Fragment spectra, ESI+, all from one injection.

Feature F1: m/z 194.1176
Dominant [>50%]:
135.043 [C8H7O2+ loss of C3H9N]	194.118 [C11H16NO2+ (precursor)]
Intermediate [15-50%]:
58.065 [C3H8N+ loss of C8H8O2]
Minor [<15%]:
59.073	107.044	130.064	176.071
-> Tentatively (4-carboxyphenyl)methyl-trimethylazanium, C[N+](C)(C)Cc1ccc(C(=O)O)cc1 (C11H16NO2, [M]+). Eluted at 631 s.
Chance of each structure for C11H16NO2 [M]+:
  (4-carboxyphenyl)methyl-trimethylazanium, C[N+](C)(C)Cc1ccc(C(=O)O)cc1 (58%)
  (3-carboxyphenyl)methyl-trimethylazanium, C[N+](C)(C)Cc1cccc(C(=O)O)c1 (6%)
  other (36%)

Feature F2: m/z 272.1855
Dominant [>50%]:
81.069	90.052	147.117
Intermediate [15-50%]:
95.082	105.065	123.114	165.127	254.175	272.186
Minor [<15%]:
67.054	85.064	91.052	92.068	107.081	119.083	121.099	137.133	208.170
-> Tentative composition C14H26NO4+. The call may need more than this one scan. Much of the strong signal is not assigned to this ion. Eluted at 634 s.

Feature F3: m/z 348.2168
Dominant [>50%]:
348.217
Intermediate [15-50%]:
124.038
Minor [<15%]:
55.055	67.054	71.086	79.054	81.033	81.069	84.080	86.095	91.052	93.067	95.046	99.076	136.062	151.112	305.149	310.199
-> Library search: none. No confident formula. Small ions: 81.069 C6H9+, 71.086 C5H11+, 67.054 C5H7+. Eluted at 634 s.

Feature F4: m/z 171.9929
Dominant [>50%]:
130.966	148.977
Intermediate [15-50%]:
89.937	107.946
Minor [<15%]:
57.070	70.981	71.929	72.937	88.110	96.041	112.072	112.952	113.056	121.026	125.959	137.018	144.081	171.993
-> Reads as inorganic or metal-containing ion. Eluted at 635 s.

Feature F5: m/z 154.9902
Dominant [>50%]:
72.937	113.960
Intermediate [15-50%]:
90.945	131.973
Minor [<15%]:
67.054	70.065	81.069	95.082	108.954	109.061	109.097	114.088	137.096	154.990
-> Reads as inorganic or metal-containing ion. Eluted at 636 s.

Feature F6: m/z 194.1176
Dominant [>50%]:
135.043 [C8H7O2+ loss of C3H9N]	194.118 [C11H16NO2+ (precursor)]
Intermediate [15-50%]:
58.065 [C3H8N+ loss of C8H8O2]
Minor [<15%]:
59.073	107.044
-> Tentatively (4-carboxyphenyl)methyl-trimethylazanium, C[N+](C)(C)Cc1ccc(C(=O)O)cc1 (C11H16NO2, [M]+). Eluted at 636 s.
Chance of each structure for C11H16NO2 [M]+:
  (4-carboxyphenyl)methyl-trimethylazanium, C[N+](C)(C)Cc1ccc(C(=O)O)cc1 (58%)
  (3-carboxyphenyl)methyl-trimethylazanium, C[N+](C)(C)Cc1cccc(C(=O)O)c1 (6%)
  other (36%)

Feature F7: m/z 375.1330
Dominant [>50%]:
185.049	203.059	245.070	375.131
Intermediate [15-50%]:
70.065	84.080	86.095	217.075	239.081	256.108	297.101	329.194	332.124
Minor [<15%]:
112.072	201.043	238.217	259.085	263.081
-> Reads as metal adduct ion. Eluted at 636 s.

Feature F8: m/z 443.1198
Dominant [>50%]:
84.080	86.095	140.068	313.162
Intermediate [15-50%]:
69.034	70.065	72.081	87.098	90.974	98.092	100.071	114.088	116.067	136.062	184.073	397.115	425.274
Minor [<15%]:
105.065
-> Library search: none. No confident formula. Small ions: 136.062 C5H6N5+, 105.065 C3H9N2O2+, 72.081 C4H10N+, 70.065 C4H8N+, 69.034 C4H5O+. Commonly read as 136.062 (protonated adenine), 70.065 (proline immonium), though other structures fit. Eluted at 637 s.

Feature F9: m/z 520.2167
Dominant [>50%]:
520.215 [C25H31N5NaO6+ (precursor)]
Minor [<15%]:
69.070 [C5H9+]	70.065 [C4H8N+]	72.081 [C4H10N+]	84.080 [C5H10N+]	86.095 [C5H12N+]	89.058	98.092	100.071	114.088	120.042 [C5H7NNaO+]	136.062 [C5H6N5+]	171.149 [C9H19N2O+]	176.068 [C8H11NNaO2+]	184.073 [C10H11NNaO+]	267.120	276.084	316.150 [C13H22N3O6+]
-> Tentative composition C25H31N5NaO6+. Eluted at 637 s.

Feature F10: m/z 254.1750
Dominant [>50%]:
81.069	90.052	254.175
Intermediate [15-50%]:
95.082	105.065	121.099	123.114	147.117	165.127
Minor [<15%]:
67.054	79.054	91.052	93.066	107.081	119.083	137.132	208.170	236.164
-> Composition C14H24NO3+; not identified further. Another ion of the same compound would help confirm this. Eluted at 640 s.

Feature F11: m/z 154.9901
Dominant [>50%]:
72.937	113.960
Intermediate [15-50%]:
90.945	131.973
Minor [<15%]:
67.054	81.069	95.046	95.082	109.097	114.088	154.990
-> Reads as inorganic or metal-containing ion. Eluted at 640 s.

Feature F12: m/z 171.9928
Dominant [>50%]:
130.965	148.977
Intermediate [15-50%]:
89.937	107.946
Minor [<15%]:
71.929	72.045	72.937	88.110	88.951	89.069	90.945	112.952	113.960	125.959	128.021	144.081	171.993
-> Reads as inorganic or metal-containing ion. Eluted at 641 s.

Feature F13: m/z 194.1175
Dominant [>50%]:
135.043 [C8H7O2+ loss of C3H9N]	194.118 [C11H16NO2+ (precursor)]
Intermediate [15-50%]:
58.065 [C3H8N+ loss of C8H8O2]
Minor [<15%]:
59.073	107.044	152.947
-> Tentatively (4-carboxyphenyl)methyl-trimethylazanium, C[N+](C)(C)Cc1ccc(C(=O)O)cc1 (C11H16NO2, [M]+). Eluted at 642 s.
Chance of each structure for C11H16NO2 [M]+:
  (4-carboxyphenyl)methyl-trimethylazanium, C[N+](C)(C)Cc1ccc(C(=O)O)cc1 (58%)
  (3-carboxyphenyl)methyl-trimethylazanium, C[N+](C)(C)Cc1cccc(C(=O)O)c1 (6%)
  other (36%)

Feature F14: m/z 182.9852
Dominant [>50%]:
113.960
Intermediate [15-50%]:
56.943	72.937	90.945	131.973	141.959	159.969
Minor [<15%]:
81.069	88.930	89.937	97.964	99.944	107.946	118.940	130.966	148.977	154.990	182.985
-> Reads as inorganic or metal-containing ion. Eluted at 642 s.

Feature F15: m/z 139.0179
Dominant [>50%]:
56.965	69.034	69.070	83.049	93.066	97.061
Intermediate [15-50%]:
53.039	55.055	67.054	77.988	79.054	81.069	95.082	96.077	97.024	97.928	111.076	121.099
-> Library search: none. No confident formula. Eluted at 644 s.

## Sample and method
Organism or sample type: Caenorhabditis elegans
Acquired on: Q Exactive HF
Preparation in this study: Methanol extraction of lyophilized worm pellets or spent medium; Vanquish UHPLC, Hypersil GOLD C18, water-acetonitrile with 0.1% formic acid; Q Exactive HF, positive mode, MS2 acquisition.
Sample: material: spent medium (exo-metabolome); method: positive ion mode; genotype: cest-33 mutant
Study: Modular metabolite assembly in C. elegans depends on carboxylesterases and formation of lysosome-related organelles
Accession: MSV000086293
